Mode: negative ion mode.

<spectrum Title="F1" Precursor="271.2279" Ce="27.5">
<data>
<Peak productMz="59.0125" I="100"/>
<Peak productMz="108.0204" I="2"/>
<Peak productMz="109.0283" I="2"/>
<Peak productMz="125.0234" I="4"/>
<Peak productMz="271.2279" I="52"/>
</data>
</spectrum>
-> Ion formula probably C16H31O3-. The call may need more than this one scan.

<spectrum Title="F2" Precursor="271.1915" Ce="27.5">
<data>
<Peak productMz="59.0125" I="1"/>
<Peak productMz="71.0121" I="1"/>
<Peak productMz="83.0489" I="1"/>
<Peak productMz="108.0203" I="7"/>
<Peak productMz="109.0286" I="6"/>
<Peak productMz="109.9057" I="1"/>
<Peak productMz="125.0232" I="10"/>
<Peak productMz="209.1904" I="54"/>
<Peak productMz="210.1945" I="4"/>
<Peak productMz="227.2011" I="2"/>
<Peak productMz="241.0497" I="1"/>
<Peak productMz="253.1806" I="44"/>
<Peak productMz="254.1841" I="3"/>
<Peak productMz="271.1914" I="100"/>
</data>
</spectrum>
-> Mass differences fit H2O to 253.1806. No confident formula. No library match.

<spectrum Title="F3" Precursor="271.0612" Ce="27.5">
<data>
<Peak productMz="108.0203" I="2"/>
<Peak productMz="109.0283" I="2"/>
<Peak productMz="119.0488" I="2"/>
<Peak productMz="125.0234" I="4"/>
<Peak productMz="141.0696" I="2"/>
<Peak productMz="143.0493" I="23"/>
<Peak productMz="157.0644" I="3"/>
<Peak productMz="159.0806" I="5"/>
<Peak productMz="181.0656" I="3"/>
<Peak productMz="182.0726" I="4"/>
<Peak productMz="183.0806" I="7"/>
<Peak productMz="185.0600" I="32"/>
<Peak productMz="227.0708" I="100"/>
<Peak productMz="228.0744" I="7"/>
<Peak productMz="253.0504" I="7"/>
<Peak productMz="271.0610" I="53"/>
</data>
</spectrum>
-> Mass differences fit CO2 to 227.0708, C3H2O3 to 185.0600. No confident formula. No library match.

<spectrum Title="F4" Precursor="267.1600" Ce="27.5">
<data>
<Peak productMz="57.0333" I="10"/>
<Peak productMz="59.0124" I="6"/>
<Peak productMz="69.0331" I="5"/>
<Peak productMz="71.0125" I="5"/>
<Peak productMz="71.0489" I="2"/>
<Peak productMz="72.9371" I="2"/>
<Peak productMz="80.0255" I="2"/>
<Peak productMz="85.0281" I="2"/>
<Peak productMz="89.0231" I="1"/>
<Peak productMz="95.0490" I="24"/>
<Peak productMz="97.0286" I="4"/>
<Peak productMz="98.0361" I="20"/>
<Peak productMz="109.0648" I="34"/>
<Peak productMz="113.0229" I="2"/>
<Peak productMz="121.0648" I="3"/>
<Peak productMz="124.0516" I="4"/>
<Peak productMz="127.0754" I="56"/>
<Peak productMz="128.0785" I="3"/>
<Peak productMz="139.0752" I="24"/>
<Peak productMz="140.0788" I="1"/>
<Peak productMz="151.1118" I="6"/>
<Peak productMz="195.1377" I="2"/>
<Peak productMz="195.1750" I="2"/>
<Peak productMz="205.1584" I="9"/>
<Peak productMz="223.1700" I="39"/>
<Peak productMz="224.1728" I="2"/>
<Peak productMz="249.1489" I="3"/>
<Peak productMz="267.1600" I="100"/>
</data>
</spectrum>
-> Mass differences fit CO2 to 223.1700. No confident formula. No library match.

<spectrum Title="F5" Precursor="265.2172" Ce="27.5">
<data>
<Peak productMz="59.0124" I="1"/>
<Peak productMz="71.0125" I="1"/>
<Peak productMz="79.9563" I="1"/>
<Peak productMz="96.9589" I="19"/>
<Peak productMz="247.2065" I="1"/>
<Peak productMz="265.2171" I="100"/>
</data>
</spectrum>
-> Ion formula probably C17H29O2-.

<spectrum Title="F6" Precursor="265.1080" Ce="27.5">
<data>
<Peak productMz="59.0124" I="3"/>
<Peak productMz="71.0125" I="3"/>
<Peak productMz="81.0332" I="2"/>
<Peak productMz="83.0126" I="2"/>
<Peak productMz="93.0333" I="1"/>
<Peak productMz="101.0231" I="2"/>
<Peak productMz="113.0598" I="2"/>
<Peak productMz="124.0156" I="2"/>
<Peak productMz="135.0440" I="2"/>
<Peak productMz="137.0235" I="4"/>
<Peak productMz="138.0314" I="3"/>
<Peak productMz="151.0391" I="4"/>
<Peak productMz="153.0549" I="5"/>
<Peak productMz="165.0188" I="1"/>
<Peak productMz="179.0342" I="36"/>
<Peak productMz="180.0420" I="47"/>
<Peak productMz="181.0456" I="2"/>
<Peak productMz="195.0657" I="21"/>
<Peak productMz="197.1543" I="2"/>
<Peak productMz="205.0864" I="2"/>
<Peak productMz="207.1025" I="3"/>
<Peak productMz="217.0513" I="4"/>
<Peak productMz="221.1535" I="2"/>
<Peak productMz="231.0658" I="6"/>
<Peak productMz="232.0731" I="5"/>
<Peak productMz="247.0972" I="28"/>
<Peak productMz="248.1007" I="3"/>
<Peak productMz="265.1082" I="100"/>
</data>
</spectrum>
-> Mass differences fit H2O to 247.0972. No confident formula. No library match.

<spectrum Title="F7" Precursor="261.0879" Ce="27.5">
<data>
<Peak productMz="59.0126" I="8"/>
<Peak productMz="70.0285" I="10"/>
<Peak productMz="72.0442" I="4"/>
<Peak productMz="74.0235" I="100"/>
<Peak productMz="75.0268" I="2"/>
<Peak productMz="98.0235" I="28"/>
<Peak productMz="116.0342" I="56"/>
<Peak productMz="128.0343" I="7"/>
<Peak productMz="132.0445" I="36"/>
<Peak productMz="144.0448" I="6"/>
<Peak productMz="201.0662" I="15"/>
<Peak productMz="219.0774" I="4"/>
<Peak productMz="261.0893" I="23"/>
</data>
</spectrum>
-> Ion formula probably C13H13N2O4-. The call may need more than this one scan.

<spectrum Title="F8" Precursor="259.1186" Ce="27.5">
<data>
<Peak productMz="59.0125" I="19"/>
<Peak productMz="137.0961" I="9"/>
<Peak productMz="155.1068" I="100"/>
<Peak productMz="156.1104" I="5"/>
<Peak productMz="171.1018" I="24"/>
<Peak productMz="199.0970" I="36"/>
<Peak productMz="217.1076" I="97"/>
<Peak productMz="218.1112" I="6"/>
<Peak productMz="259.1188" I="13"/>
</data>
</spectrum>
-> Mass differences fit C2H2O to 217.1076, C2H4O2 to 199.0970. No confident formula. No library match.

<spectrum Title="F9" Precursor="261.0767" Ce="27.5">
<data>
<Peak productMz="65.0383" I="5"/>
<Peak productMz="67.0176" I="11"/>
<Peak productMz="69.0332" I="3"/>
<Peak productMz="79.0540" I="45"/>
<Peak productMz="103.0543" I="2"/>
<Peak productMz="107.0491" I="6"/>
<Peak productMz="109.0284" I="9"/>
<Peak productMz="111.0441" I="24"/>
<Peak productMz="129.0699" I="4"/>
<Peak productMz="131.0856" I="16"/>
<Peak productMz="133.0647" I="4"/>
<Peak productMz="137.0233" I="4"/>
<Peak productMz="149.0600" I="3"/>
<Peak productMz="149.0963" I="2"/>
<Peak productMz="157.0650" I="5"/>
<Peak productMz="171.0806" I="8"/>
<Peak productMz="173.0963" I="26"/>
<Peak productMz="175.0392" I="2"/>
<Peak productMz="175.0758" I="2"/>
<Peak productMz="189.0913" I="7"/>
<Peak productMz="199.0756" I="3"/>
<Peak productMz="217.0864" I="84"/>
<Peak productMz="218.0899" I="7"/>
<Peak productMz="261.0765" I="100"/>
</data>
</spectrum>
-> Composition C14H13O5-; not identified further.

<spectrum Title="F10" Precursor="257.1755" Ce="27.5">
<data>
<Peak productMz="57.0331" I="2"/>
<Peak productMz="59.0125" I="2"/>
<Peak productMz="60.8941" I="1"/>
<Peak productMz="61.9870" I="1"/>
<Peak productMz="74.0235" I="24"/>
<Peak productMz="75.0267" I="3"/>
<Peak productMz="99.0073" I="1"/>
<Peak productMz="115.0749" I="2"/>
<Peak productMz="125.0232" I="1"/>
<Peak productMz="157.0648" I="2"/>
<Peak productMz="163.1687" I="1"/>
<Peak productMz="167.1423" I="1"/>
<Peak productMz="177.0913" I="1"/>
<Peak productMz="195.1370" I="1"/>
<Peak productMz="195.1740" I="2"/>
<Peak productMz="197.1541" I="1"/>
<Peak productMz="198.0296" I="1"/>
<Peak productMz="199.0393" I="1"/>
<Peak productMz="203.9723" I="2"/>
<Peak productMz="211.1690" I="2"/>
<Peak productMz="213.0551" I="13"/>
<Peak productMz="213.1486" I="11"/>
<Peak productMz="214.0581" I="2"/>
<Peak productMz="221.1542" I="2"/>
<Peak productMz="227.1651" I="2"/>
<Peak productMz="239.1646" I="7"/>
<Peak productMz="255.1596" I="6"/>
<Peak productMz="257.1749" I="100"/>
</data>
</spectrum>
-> Composition C14H25O4-; not identified further.

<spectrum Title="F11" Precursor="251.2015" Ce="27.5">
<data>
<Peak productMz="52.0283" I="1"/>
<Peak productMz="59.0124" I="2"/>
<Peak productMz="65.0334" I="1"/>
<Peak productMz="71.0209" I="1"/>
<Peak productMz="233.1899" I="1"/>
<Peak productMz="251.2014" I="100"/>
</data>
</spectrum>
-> Likely formula C16H28O2 ([M-H]-, ion C16H27O2-).

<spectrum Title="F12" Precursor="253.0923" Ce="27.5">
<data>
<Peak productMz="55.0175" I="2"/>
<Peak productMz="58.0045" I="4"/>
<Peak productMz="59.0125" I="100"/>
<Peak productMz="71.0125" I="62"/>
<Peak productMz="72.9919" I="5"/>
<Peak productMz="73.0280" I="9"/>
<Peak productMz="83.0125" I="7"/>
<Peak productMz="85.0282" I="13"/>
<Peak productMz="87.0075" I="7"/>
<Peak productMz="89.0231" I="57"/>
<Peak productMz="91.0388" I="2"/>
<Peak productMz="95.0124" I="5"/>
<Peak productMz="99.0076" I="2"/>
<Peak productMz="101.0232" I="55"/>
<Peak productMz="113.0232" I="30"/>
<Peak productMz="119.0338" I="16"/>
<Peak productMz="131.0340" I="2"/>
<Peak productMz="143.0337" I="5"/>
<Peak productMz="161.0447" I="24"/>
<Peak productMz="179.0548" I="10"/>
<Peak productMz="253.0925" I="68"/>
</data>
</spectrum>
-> Ion formula probably C9H17O8-. The call may need more than this one scan.

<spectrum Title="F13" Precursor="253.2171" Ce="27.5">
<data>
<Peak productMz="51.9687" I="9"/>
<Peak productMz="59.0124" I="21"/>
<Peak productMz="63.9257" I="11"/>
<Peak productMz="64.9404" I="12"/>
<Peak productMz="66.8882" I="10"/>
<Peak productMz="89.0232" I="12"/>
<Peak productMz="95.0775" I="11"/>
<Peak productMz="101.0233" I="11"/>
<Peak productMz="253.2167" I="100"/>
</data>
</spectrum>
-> Likely formula C16H30O2 ([M-H]-, ion C16H29O2-).

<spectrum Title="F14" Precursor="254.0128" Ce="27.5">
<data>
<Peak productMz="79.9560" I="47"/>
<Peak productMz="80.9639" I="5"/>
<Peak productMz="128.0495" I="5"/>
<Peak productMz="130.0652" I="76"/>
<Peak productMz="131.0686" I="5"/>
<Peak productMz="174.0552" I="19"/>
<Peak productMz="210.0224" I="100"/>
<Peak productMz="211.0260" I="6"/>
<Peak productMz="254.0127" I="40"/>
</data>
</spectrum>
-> Ion formula probably C10H8NO5S-. The call may need more than this one scan.

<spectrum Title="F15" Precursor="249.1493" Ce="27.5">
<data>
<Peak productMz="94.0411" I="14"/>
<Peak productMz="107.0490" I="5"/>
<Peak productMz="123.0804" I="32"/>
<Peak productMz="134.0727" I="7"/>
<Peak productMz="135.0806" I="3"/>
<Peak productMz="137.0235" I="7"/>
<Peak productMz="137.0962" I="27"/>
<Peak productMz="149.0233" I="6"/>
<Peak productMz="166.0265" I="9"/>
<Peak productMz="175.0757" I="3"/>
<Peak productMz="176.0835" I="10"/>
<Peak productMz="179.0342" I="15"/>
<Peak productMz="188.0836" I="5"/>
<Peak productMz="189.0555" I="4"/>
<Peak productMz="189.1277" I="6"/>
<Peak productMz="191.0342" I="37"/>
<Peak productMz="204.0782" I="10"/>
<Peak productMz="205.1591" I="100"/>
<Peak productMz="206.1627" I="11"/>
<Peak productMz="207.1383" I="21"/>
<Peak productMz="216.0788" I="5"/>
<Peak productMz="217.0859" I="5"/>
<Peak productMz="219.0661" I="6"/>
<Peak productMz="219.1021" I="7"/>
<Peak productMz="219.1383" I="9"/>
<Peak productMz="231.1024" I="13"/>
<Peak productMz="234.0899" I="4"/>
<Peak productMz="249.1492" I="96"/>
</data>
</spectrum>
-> Composition C15H21O3-; not identified further.

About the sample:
Species named by the depositors: Cyperus rotundus
Acquired on: Q Exactive
Data set: Reference metabolome of Cyperus rotundus, several tissues, redundant spectra removed
